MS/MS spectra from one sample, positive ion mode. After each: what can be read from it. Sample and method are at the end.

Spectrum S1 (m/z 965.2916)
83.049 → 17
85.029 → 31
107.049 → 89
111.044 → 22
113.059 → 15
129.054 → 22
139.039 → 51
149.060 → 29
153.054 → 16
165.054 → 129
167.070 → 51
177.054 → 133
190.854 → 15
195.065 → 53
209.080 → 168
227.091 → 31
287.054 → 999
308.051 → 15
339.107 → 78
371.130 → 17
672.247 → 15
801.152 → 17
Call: Ion formula probably C44H53O24+. Confidence 0.82. RT = 5.6 min.
Fragment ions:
  339.107: C16H19O8+
  287.054: C15H11O6+
  209.080: C11H13O4+
  195.065: C10H11O4+
  177.054: C10H9O3+
  167.070: C9H11O3+
  165.054: C9H9O3+
  139.039: C7H7O3+
  107.049: C7H7O+

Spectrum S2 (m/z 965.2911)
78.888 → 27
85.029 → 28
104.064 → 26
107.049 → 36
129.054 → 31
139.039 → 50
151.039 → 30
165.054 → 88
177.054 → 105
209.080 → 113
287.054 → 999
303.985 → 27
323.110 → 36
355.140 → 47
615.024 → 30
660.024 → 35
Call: C44H53O24+; most likely C44H52O24 as [M+H]+. No structure assigned. Confidence 0.73. RT = 5.6 min.
Fragment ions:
  355.140: C17H23O8+
  287.054: C15H11O6+
  209.080: C11H13O4+
  177.054: C10H9O3+
  165.054: C9H9O3+
  139.039: C7H7O3+

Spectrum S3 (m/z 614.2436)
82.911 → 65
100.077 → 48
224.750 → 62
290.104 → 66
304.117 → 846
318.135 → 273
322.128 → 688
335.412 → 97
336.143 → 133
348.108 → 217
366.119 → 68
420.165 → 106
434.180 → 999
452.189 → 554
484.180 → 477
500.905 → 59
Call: Ion formula probably C28H40NO14+. Confidence 0.61. RT = 5.6 min.
Fragment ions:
  484.180: C22H30NO11+
  434.180: C22H28NO8+
  420.165: C21H26NO8+
  366.119: C17H20NO8+
  348.108: C17H18NO7+
  336.143: C17H22NO6+
  322.128: C16H20NO6+
  318.135: C17H20NO5+
  304.117: C16H18NO5+
  100.077: C5H10NO+

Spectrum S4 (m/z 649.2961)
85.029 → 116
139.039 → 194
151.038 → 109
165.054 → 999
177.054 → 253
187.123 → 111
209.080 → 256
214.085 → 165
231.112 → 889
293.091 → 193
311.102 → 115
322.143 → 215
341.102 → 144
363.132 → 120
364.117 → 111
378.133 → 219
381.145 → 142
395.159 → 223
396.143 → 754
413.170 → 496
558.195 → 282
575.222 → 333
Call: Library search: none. No formula scored well. Low-mass fragments fit 85.029 C4H5O2+. RT = 5.6 min

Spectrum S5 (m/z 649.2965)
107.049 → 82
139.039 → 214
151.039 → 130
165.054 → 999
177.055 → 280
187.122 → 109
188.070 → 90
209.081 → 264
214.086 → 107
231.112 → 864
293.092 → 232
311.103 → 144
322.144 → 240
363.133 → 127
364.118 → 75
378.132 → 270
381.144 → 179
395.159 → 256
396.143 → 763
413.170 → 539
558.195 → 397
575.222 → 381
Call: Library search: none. Ranked ion formulas (unconfirmed): C32H45N2O12+ 0.15. Low-mass fragments fit 139.039 C7H7O3+, 107.049 C7H7O+. RT = 5.7 min

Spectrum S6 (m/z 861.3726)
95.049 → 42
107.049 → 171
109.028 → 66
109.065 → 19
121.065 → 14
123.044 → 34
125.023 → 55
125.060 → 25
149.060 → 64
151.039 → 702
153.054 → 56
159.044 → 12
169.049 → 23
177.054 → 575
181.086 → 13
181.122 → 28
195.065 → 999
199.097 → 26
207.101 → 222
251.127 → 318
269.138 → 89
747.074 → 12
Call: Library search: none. No formula scored well. Low-mass fragments fit 153.054 C8H9O3+, 109.028 C6H5O2+, 107.049 C7H7O+. RT = 5.7 min

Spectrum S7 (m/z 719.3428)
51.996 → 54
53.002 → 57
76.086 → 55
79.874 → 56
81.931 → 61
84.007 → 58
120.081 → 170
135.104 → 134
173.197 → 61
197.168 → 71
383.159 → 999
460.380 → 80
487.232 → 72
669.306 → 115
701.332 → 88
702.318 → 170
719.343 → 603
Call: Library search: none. No formula scored well. Neutral losses: NH3 to 702.318. Low-mass fragments fit 120.081 C8H10N+. Commonly read as 120.081 (phenylalanine immonium), though other structures fit. RT = 5.7 min

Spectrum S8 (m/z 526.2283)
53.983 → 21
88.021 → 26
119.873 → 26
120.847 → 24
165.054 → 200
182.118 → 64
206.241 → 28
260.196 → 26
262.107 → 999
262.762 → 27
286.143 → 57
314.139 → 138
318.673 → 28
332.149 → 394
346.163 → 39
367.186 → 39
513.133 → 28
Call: C25H36NO11+; most likely C25H35NO11 as [M+H]+. No structure assigned. Likely class: Prenol lipids. Confidence 0.86. RT = 5.8 min.
Fragment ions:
  332.149: C18H22NO5+
  314.139: C18H20NO4+
  286.143: C17H20NO3+
  262.107: C14H16NO4+
  182.118: C10H16NO2+
  165.054: C9H9O3+

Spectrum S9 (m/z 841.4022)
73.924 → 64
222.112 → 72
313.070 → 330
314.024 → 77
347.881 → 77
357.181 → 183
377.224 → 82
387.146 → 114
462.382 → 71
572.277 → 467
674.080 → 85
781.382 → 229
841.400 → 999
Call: Tentatively CCC(=O)C(O)C1CN(C=O)CCc2c([nH]c3ccccc23)C(C(=O)OC)(c2cc3c(cc2OC)N(C)C2C(O)(C(=O)OC)C(OC(C)=O)C4(CC)C=CCN5CCC32C54)C1 or a related isomer (C46H56N4O11, [M+H]+). Confidence 0.51. RT = 5.8 min.
Fragment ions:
  841.400: precursor
  781.382: C44H53N4O9+ (loss of C2H4O2)
  387.146: C22H19N4O3+
  377.224: C29H29+
  357.181: C20H25N2O4+
  313.070: C17H13O6+
  222.112: C12H16NO3+
Ranked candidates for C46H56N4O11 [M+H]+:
  CCC(=O)C(O)C1CN(C=O)CCc2c([nH]c3ccccc23)C(C(=O)OC)(c2cc3c(cc2OC)N(C)C2C(O)(C(=O)OC)C(OC(C)=O)C4(CC)C=CCN5CCC32C54)C1, p=0.33
  CCC1(O)CC2CC(C(=O)OC)(c3cc4c(cc3OC)N(C=O)C3C(O)(C(=O)OC)C(OC(C)=O)C5(CC)C=CCN6CCC43C65)c3[nH]c4ccccc4c3CC[N+]([O-])(C2)C1, p=0.05
  CCC1(O)CN2CCc3c([nH]c4ccccc34)C(C(=O)OC)(c3cc4c(cc3OC)N(C=O)C3C(O)(C(=O)OC)C(OC(C)=O)C5(CC)C=CCN6CCC43C65)CC(C2)C1O, p=0.04
  CCC(O)CC1CN(C=O)CCc2c([nH]c3ccccc23)C(C(=O)OC)(c2cc3c(cc2OC)N(C=O)C2C(O)(C(=O)OC)C(OC(C)=O)C4(CC)C=CCN5CCC32C54)C1, p=0.03
  other, p=0.55

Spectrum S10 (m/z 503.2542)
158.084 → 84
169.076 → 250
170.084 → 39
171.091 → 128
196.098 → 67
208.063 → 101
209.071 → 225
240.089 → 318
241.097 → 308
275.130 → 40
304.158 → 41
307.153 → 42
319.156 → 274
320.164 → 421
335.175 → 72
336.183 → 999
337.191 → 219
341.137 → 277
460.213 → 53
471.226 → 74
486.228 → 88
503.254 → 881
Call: Ion formula probably C30H35N2O5+. Confidence 0.58. RT = 5.8 min.
Fragment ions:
  503.254: precursor
  486.228: C30H32NO5+ (loss of NH3)
  471.226: C29H31N2O4+ (loss of CH4O)
  460.213: C28H30NO5+ (loss of C2H5N)
  341.137: C20H21O5+
  337.191: C21H25N2O2+
  336.183: C21H24N2O2+•
  335.175: C21H23N2O2+
  320.164: C21H22NO2+
  319.156: C21H21NO2+•
  307.153: C17H23O5+
  241.097: C14H13N2O2+
  240.089: C14H12N2O2+•
  209.071: C13H9N2O+
  208.063: C13H8N2O+•
  171.091: C11H11N2+
  169.076: C11H9N2+

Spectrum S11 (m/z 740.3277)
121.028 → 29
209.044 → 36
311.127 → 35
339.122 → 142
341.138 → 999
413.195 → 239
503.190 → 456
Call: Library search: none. Ranked ion formulas (unconfirmed): C39H50NO13+ 0.49. RT = 5.8 min

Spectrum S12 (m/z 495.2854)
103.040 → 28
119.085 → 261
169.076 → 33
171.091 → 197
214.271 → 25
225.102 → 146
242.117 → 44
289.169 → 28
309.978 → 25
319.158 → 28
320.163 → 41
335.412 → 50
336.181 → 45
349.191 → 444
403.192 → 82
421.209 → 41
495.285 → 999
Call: Ion formula probably C29H39N2O5+. Confidence 0.61. RT = 5.9 min.
Fragment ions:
  495.285: precursor
  349.191: C22H25N2O2+
  336.181: C18H26NO5+
  320.163: C21H22NO2+
  289.169: C20H21N2+
  242.117: C15H16NO2+
  225.102: C14H13N2O+
  171.091: C11H11N2+
  169.076: C11H9N2+
  119.085: C9H11+
  103.040: C4H7O3+

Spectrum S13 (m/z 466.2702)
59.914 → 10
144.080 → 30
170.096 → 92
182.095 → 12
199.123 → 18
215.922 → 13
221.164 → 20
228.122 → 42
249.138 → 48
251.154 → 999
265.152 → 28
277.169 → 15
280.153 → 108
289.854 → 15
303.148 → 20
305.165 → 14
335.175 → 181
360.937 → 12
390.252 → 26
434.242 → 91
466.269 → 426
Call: C27H36N3O4+; most likely C27H35N3O4 as [M+H]+. No structure assigned. Confidence 0.86. RT = 5.9 min.
Fragment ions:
  466.269: precursor
  434.242: C26H32N3O3+ (loss of CH4O)
  335.175: C21H23N2O2+
  280.153: C15H22NO4+
  251.154: C17H19N2+
  249.138: C17H17N2+
  228.122: C11H18NO4+
  170.096: C12H12N+

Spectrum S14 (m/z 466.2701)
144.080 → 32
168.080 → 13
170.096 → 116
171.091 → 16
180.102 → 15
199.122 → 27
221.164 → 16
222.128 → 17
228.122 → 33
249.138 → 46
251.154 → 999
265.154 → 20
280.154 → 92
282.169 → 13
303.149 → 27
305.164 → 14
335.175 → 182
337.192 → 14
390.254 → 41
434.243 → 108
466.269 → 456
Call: C27H36N3O4+; most likely C27H35N3O4 as [M+H]+. No structure assigned. Confidence 0.86. RT = 6.0 min.
Fragment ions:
  466.269: precursor
  434.243: C26H32N3O3+ (loss of CH4O)
  390.254: C25H32N3O+ (loss of C2H4O3)
  335.175: C21H23N2O2+
  280.154: C15H22NO4+
  251.154: C17H19N2+
  249.138: C17H17N2+
  170.096: C12H12N+

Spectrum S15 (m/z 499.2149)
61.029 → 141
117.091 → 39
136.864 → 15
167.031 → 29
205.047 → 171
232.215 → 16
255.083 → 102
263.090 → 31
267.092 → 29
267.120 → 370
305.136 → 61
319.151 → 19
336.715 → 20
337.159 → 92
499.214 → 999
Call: Tentatively C=CC1C(OC2OC(CO)C(O)C(O)C2O)OC=C(C(=O)OC)C1CC(OC)OCCCC or a related isomer (C22H36O11, [M+Na]+). Likely class: Prenol lipids. Confidence 0.59. RT = 6.0 min.
Fragment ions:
  499.214: precursor
  319.151: C16H24NaO5+
  305.136: C15H22NaO5+
  267.120: C12H20NaO5+
  263.090: C14H15O5+
  255.083: C10H16NaO6+
  205.047: C9H10NaO4+
  167.031: C6H8NaO4+
  117.091: C6H13O2+
  61.029: C2H5O2+
Ranked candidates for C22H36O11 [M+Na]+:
  C=CC1C(OC2OC(CO)C(O)C(O)C2O)OC=C(C(=O)OC)C1CC(OC)OCCCC, p=0.59
  other, p=0.41

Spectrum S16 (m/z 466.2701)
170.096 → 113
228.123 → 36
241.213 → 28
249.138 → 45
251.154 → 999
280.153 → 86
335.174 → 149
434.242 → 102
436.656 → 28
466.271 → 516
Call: C27H36N3O4+; most likely C27H35N3O4 as [M+H]+. No structure assigned. Confidence 0.86. RT = 6.0 min.
Fragment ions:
  466.271: precursor
  434.242: C26H32N3O3+ (loss of CH4O)
  335.174: C21H23N2O2+
  280.153: C15H22NO4+
  251.154: C17H19N2+
  249.138: C17H17N2+
  170.096: C12H12N+

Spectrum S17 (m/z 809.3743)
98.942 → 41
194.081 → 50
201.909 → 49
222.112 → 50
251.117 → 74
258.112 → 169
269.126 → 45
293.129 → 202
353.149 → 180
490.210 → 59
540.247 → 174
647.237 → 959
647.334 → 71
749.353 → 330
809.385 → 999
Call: C45H53N4O10+; most likely C45H52N4O10 as [M+H]+. No structure assigned. Confidence 0.84. RT = 6.0 min.
Fragment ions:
  809.385: precursor
  749.353: C43H49N4O8+ (loss of C2H4O2)
  353.149: C20H21N2O4+
  293.129: C18H17N2O2+
  258.112: C15H16NO3+
  251.117: C16H15N2O+
  222.112: C12H16NO3+
  194.081: C10H12NO3+

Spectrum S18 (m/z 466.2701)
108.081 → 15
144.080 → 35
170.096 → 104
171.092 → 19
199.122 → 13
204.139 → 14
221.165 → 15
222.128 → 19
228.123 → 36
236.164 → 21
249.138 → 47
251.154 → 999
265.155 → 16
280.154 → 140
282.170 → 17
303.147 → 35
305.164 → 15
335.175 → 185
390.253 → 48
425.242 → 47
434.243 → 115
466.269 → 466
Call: C27H36N3O4+; most likely C27H35N3O4 as [M+H]+. No structure assigned. Confidence 0.86. RT = 6.0 min.
Fragment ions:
  466.269: precursor
  434.243: C26H32N3O3+ (loss of CH4O)
  425.242: C25H33N2O4+ (loss of C2H3N)
  390.253: C25H32N3O+ (loss of C2H4O3)
  335.175: C21H23N2O2+
  280.154: C15H22NO4+
  251.154: C17H19N2+
  249.138: C17H17N2+
  170.096: C12H12N+

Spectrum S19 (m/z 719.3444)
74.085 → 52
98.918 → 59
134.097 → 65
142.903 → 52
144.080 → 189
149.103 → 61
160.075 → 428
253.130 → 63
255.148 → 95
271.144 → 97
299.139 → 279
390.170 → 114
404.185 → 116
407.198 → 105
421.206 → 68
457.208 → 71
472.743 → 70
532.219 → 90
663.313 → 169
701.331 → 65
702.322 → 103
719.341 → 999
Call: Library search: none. Ranked ion formulas (unconfirmed): C42H47N4O7+ 0.12. Low-mass fragments fit 144.080 C10H10N+, 134.097 C9H12N+. RT = 6.0 min

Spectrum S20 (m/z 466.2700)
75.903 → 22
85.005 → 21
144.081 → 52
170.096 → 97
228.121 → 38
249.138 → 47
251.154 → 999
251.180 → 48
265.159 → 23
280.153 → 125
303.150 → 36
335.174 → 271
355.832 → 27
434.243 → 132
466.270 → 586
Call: C27H36N3O4+; most likely C27H35N3O4 as [M+H]+. No structure assigned. Confidence 0.86. RT = 6.1 min.
Fragment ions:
  466.270: precursor
  434.243: C26H32N3O3+ (loss of CH4O)
  335.174: C21H23N2O2+
  280.153: C15H22NO4+
  251.180: C19H23+
  251.154: C17H19N2+
  249.138: C17H17N2+
  170.096: C12H12N+
  144.081: C10H10N+

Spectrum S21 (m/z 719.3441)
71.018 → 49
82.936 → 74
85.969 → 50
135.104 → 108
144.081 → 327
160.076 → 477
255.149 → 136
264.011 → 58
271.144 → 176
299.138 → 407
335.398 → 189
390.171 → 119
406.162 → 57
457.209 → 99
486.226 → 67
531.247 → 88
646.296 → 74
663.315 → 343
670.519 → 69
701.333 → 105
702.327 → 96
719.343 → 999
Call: Ion formula probably C42H47N4O7+. Confidence 0.68. RT = 6.1 min.
Fragment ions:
  719.343: precursor
  701.333: C42H45N4O6+ (loss of H2O)
  663.315: C39H43N4O6+ (loss of C3H4O)
  531.247: C31H35N2O6+
  457.209: C23H29N4O6+
  406.162: C19H24N3O7+
  390.171: C24H24NO4+
  299.138: C17H19N2O3+
  271.144: C16H19N2O2+
  255.149: C16H19N2O+
  160.076: C10H10NO+
  144.081: C10H10N+
  135.104: C9H13N+•

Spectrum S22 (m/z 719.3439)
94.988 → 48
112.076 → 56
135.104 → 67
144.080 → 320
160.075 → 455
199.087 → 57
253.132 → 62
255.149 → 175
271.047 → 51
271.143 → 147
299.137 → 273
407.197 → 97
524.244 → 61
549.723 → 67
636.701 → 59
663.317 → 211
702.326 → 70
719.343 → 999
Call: Ion formula probably C42H47N4O7+. Confidence 0.61. RT = 6.1 min.
Fragment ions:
  719.343: precursor
  663.317: C39H43N4O6+ (loss of C3H4O)
  524.244: C33H34NO5+
  407.197: C24H27N2O4+
  299.137: C17H19N2O3+
  271.143: C16H19N2O2+
  271.047: C12H7N4O4+
  255.149: C16H19N2O+
  253.132: C16H17N2O+
  199.087: C12H11N2O+
  160.075: C10H10NO+
  144.080: C10H10N+
  135.104: C9H13N+•
  112.076: C6H10NO+

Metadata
Sample origin: Catharanthus roseus
MS platform: Orbitrap Fusion
Run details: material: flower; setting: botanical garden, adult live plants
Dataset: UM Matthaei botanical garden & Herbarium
